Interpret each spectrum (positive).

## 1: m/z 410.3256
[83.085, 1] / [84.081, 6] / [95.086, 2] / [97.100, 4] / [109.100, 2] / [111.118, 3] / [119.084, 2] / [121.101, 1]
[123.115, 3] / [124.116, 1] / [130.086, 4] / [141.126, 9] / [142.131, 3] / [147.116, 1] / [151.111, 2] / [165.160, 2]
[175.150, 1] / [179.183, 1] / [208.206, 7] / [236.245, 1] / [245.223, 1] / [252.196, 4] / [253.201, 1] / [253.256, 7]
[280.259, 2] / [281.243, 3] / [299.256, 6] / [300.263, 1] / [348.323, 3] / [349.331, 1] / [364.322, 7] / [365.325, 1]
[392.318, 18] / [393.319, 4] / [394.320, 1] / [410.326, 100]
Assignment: C24H44NO4+; most likely C24H43NO4 as [M+H]+. No structure assigned. Estimated probability 0.70. RT = 454 s.
Annotated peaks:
  m/z 83.085 C6H11+
  m/z 84.081 C5H10N+
  m/z 95.086 C7H11+
  m/z 97.100 C7H13+
  m/z 119.084 C9H11+
  m/z 121.101 C9H13+
  m/z 130.086 C6H12NO2+
  m/z 141.126 C9H17O+
  m/z 147.116 C11H15+
  m/z 151.111 C10H15O+
  m/z 208.206 C14H26N+
  m/z 252.196 C15H26NO2+
  m/z 299.256 C18H35O3+
  m/z 348.323 C23H42NO+ loss of CH2O3
  m/z 364.322 C23H42NO2+ loss of CH2O2
  m/z 410.326 precursor

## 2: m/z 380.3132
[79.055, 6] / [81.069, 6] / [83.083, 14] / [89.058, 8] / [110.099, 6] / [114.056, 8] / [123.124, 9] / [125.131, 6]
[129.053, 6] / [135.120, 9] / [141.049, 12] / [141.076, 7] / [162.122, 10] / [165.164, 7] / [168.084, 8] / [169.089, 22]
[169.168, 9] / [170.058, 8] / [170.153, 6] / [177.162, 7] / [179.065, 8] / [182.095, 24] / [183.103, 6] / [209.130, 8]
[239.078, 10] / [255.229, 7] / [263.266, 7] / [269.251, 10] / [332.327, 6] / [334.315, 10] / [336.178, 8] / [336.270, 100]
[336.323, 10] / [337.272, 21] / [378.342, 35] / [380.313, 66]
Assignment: Best ion formula, uncertain: C21H43NNaO3+. This ion alone may not settle the call. RT = 465 s

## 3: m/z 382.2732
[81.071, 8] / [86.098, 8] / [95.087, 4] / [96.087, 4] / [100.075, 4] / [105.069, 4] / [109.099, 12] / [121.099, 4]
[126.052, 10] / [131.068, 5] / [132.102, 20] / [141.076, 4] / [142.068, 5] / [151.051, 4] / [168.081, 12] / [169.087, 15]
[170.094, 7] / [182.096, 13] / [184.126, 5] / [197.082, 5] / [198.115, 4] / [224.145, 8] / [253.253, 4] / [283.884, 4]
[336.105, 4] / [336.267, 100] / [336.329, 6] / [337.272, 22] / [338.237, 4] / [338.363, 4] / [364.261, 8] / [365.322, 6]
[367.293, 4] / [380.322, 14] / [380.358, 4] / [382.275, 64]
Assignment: Neutral losses: CH2O2 to 336.267. Candidate ion formulas, none certain: C25H36NO2+, score 0.89. Top candidate: [M+H]+ of C25H35NO2. If C25H36NO2+: peaks explained: 364.261 C25H34NO+, 336.267 C24H34N+, 182.096 C13H12N+, 168.081 C12H10N+, 132.102 C6H14NO2+, 100.075 C5H10NO+. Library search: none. RT = 467 s

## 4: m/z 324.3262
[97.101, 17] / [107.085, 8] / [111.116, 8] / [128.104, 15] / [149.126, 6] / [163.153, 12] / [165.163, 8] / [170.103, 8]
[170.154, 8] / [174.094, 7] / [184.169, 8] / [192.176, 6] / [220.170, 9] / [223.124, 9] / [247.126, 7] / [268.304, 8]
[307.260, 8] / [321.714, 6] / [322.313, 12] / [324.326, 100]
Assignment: Best ion formula, uncertain: C21H42NO+. RT = 470 s

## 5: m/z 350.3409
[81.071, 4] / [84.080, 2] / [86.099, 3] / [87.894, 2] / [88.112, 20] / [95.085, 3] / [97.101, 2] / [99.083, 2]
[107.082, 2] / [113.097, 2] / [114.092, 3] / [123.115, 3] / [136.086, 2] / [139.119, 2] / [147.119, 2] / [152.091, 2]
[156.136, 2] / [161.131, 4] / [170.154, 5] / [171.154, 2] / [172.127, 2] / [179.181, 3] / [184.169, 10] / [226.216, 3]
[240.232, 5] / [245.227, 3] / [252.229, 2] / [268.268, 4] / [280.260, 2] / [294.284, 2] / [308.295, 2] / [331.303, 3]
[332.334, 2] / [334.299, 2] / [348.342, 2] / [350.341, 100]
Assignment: [M+H]+ of C23H43NO; probably amylamine-C18:2, CCCCCC=CCC=CCCCCCCCC(=O)NCCCCC or a near isomer. Class: Fatty Acyls. Estimated probability 0.75. RT = 471 s.
Chance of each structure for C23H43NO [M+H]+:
  0.22 amylamine-C18:2, CCCCCC=CCC=CCCCCCCCC(=O)NCCCCC
  0.04 N-[(9Z,12Z)-octadeca-9,12-dienyl]pentanamide, CCCCCC=CCC=CCCCCCCCCNC(=O)CCCC
  0.04 N-[(9Z,12Z)-nonadeca-9,12-dienyl]butanamide, CCCCCCC=CCC=CCCCCCCCCNC(=O)CCC
  0.70 none of these
Annotated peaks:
  m/z 84.080 C5H10N+
  m/z 88.112 C5H14N+
  m/z 95.085 C7H11+
  m/z 97.101 C7H13+
  m/z 113.097 C7H13O+
  m/z 170.154 C10H20NO+
  m/z 184.169 C11H22NO+
  m/z 226.216 C14H28NO+
  m/z 240.232 C15H30NO+
  m/z 308.295 C20H38NO+ loss of C3H6
  m/z 350.341 precursor

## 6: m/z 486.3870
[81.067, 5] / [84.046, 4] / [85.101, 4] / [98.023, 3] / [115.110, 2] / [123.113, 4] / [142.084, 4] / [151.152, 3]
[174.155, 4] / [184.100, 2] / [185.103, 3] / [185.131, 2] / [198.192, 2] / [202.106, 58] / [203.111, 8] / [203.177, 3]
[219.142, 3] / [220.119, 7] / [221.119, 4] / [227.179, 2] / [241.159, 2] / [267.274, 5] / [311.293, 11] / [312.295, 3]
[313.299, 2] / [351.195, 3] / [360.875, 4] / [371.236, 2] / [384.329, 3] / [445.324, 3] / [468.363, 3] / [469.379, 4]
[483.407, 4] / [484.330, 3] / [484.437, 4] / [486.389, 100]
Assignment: Fragments with one fitting formula: 98.023 C4H4NO2+, 85.101 C6H13+. Formula: undetermined. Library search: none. RT = 474 s

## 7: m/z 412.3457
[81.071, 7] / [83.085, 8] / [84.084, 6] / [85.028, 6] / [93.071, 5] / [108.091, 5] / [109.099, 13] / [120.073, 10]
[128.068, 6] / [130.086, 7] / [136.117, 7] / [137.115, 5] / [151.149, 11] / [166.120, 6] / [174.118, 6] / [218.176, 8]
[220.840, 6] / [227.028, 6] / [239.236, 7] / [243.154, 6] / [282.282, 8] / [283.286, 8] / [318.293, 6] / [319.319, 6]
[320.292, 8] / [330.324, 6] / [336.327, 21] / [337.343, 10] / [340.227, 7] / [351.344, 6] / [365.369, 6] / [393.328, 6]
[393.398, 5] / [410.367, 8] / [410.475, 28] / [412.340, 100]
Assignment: Fragments with one fitting formula: 130.086 C6H12NO2+, 85.028 C4H5O2+, 83.085 C6H11+. Formula: undetermined. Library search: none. RT = 480 s

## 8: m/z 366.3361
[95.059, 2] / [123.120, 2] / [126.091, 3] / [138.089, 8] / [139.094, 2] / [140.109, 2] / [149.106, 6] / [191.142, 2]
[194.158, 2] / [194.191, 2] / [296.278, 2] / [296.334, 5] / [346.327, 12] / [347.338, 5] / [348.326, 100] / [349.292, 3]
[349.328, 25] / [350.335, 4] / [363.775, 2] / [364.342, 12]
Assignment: C23H44NO2+; most likely C23H43NO2 as [M+H]+. No structure assigned. Estimated probability 0.74. RT = 486 s.
Annotated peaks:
  m/z 348.326 C23H42NO+ loss of H2O

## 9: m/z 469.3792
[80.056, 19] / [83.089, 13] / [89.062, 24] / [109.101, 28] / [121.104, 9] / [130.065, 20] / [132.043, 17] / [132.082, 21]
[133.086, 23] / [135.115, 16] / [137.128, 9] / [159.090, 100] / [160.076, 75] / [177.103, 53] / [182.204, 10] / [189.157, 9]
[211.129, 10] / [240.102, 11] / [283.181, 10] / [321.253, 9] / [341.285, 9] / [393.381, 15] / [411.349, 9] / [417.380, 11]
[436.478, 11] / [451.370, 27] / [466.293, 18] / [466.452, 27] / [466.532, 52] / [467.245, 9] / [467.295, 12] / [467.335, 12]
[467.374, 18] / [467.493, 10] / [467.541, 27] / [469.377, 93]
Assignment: Composition C30H49N2O2+; not identified further. RT = 495 s

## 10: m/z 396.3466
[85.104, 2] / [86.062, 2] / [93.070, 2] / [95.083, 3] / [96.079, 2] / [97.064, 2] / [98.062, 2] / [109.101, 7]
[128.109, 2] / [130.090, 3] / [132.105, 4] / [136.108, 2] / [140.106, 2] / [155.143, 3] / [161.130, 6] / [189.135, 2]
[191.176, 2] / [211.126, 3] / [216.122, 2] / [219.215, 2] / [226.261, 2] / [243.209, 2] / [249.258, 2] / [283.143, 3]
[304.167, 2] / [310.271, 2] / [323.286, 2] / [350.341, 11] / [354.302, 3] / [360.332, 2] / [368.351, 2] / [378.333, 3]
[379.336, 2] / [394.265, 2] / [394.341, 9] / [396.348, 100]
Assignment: Composition C24H46NO3+; not identified further. RT = 497 s

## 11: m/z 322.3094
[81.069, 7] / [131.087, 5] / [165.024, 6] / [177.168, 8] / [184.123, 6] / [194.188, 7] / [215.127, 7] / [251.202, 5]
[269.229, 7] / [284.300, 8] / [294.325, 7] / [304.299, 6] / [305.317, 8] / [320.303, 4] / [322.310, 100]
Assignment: Best ion formula, uncertain: C21H40NO+. This ion alone may not settle the call. RT = 498 s

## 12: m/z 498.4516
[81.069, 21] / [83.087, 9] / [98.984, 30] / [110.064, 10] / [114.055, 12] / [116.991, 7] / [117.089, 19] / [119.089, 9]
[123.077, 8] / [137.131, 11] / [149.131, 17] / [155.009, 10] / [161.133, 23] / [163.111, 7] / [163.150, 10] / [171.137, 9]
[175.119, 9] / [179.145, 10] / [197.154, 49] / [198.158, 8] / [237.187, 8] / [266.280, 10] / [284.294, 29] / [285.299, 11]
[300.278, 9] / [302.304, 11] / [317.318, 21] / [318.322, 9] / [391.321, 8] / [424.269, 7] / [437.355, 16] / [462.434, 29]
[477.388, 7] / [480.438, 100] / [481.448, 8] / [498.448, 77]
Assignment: Composition C30H60NO4+; not identified further. RT = 498 s

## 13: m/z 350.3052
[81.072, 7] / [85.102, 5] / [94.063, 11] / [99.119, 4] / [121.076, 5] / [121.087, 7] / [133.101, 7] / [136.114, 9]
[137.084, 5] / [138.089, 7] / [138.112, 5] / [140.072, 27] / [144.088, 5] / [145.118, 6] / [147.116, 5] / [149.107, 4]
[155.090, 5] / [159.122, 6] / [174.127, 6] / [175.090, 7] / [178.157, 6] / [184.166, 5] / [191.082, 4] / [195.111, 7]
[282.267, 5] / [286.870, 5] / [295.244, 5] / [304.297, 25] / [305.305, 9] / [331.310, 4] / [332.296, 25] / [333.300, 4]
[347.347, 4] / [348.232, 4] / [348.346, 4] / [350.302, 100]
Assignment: Fragments with one fitting formula: 149.107 C9H13N2+, 147.116 C11H15+, 133.101 C10H13+, 121.076 C7H9N2+, 85.102 C6H13+. Formula: undetermined. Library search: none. RT = 504 s

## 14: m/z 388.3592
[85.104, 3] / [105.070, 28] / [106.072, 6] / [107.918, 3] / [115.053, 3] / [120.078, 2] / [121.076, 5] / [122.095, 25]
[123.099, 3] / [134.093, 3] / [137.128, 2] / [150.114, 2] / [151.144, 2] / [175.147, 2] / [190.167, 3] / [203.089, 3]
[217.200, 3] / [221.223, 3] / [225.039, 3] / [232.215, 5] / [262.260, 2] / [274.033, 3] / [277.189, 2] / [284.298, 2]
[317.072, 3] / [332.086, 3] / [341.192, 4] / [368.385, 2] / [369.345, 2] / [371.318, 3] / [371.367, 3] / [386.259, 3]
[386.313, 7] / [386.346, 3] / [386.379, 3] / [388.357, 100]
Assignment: Composition C26H46NO+; not identified further. This scan alone may not settle the call. RT = 513 s

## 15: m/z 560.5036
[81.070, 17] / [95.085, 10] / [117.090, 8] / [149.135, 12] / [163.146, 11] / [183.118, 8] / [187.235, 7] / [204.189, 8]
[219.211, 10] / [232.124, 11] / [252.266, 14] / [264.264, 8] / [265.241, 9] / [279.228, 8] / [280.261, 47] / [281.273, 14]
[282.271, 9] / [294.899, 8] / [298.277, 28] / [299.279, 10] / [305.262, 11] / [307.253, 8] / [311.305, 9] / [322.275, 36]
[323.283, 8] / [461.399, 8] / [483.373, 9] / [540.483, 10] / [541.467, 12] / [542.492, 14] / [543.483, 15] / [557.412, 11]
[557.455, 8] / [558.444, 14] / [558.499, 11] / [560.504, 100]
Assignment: Best ion formula, uncertain: C36H66NO3+. RT = 516 s

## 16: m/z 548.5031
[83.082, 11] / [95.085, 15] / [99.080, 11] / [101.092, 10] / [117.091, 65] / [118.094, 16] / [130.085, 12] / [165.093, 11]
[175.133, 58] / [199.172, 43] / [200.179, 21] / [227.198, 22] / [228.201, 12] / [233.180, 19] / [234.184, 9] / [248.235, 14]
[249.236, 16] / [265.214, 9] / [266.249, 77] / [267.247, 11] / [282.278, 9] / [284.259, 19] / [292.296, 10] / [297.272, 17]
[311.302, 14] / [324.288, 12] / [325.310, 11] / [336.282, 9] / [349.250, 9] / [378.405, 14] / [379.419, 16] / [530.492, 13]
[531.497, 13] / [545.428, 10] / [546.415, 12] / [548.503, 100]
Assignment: Neutral losses: H2O to 530.492. Fragments with one fitting formula: 117.091 C6H13O2+, 95.085 C7H11+. Formula: undetermined. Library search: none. RT = 524 s

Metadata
Organism or sample type: Homo sapiens
Mass spectrometer: maXis
Study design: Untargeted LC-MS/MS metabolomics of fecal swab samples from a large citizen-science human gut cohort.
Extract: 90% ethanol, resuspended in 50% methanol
Material: feces
Clinical group: unhealthy (not otherwise specified)
Title: AmericanGut3K dataset
MassIVE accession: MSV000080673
